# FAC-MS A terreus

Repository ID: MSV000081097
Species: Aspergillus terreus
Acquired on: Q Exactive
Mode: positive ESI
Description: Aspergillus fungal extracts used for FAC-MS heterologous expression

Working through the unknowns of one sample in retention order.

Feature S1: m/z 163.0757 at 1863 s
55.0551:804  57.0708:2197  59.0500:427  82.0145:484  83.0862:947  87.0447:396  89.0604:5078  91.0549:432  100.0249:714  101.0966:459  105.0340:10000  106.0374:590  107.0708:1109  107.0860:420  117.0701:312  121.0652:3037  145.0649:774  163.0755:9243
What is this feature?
Low-mass fragments fit 121.0652 C8H9O+. Formula: undetermined. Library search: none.

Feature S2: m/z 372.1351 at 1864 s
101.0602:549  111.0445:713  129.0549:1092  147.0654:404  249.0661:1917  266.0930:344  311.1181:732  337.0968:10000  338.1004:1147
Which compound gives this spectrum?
Low-mass fragments fit 129.0549 C6H9O3+, 111.0445 C6H7O2+, 101.0602 C5H9O2+. Formula: undetermined. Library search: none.

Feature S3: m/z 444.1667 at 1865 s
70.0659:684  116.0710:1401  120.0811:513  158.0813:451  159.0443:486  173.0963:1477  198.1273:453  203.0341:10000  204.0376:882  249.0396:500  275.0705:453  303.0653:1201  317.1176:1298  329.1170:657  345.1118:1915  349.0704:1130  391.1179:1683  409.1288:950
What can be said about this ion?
Low-mass fragments fit 120.0811 C8H10N+, 116.0710 C5H10NO2+. Formula: undetermined. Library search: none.

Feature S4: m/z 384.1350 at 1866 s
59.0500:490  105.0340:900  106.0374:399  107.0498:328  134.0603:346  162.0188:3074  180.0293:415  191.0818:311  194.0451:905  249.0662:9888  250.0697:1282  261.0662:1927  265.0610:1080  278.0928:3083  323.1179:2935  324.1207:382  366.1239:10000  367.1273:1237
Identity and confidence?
Formula: undetermined. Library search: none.

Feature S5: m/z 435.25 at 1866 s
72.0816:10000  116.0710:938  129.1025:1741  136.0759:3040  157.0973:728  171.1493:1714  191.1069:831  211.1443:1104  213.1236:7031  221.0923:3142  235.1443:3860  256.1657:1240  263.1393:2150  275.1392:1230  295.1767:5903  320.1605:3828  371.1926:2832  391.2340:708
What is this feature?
Low-mass fragments fit 171.1493 C9H19N2O+, 157.0973 C7H13N2O2+, 136.0759 C8H10NO+, 129.1025 C6H13N2O+, 116.0710 C5H10NO2+. Often a marker: 136.0759 (tyrosine immonium); isomers are possible. Formula: undetermined. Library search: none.

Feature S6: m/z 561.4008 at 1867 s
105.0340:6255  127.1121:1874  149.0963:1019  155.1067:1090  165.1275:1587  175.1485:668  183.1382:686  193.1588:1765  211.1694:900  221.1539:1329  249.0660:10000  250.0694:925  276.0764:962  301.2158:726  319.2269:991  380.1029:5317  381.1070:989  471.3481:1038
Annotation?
Low-mass fragments fit 165.1275 C11H17O+, 155.1067 C9H15O2+, 149.0963 C10H13O+, 127.1121 C8H15O+. Formula: undetermined. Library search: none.

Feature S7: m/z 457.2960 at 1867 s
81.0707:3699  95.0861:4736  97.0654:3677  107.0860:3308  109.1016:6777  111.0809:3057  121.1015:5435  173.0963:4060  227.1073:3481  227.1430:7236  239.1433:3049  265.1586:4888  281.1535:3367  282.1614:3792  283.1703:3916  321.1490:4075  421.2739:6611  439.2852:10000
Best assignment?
Low-mass fragments fit 121.1015 C9H13+, 111.0809 C7H11O+, 109.1016 C8H13+, 107.0860 C8H11+, 97.0654 C6H9O+, 95.0861 C7H11+. Formula: undetermined. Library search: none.

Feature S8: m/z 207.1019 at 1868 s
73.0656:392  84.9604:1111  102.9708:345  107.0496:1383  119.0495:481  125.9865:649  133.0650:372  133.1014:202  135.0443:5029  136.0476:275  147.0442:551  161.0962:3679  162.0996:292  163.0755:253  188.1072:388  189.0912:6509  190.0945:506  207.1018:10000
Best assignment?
Low-mass fragments fit 107.0496 C7H7O+. Formula: undetermined. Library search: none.

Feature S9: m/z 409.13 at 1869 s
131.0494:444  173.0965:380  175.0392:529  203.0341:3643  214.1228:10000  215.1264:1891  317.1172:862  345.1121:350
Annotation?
Formula: undetermined. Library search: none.

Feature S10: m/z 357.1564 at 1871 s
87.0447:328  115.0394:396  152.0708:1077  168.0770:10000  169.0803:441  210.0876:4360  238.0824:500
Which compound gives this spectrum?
Low-mass fragments fit 168.0770 C7H10N3O2+, 152.0708 C8H10NO2+. Formula: undetermined. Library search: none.

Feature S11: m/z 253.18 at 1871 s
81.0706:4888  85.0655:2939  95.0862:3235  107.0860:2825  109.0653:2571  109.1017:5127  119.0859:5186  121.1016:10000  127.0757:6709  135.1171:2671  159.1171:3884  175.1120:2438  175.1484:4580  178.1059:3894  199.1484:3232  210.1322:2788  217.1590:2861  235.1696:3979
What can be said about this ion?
Low-mass fragments fit 135.1171 C10H15+, 127.0757 C7H11O2+, 121.1016 C9H13+, 119.0859 C9H11+, 109.1017 C8H13+, 109.0653 C7H9O+, 107.0860 C8H11+, 95.0862 C7H11+. Formula: undetermined. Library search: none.

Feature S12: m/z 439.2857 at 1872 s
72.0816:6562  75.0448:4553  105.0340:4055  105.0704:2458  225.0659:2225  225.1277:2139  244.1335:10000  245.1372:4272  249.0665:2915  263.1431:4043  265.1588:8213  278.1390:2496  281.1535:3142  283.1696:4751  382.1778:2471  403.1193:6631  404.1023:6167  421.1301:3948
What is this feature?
Low-mass fragments fit 105.0704 C8H9+. Formula: undetermined. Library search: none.

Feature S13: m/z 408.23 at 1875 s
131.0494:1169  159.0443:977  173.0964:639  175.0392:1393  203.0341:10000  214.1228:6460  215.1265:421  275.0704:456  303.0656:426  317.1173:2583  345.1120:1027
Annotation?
Reads as calcium adduct ion (CaC17H38NO7+). (p = 0.55)

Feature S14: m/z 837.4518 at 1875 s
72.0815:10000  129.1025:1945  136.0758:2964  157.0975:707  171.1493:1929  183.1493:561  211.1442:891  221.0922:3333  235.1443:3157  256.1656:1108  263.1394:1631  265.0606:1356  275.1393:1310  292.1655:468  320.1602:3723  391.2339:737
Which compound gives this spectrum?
Low-mass fragments fit 171.1493 C9H19N2O+, 157.0975 C7H13N2O2+, 136.0758 C8H10NO+, 129.1025 C6H13N2O+. Often a marker: 136.0758 (tyrosine immonium); isomers are possible. Formula: undetermined. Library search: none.

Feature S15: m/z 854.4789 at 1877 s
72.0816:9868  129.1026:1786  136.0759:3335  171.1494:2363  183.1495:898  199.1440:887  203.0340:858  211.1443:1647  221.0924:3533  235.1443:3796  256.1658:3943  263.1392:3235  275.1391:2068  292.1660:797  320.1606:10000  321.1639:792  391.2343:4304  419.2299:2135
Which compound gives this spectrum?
Low-mass fragments fit 171.1494 C9H19N2O+, 136.0759 C8H10NO+, 129.1026 C6H13N2O+. Often a marker: 136.0759 (tyrosine immonium); isomers are possible. Formula: undetermined. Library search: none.
